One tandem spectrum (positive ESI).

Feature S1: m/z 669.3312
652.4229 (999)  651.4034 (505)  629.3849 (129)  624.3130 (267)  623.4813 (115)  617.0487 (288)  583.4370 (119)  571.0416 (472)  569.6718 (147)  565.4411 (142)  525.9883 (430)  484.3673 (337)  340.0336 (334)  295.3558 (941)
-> Precursor loses CH3NO to 624.3130. No confident formula. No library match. Retention 157 s.

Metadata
Organism: Mus musculus
Instrument: LTQ Orbitrap Velos
Run details: strain: C57BL/6J; treatment: West Nile virus E218A mutant; material: brain cortex; time: 2 days; extract: MPLEx chloroform/methanol, lipid phase; method: LC-MS/MS lipidomics, positive mode, C18 150 mm
Project: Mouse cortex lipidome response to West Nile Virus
Tags: omics, lipidomics, WNV
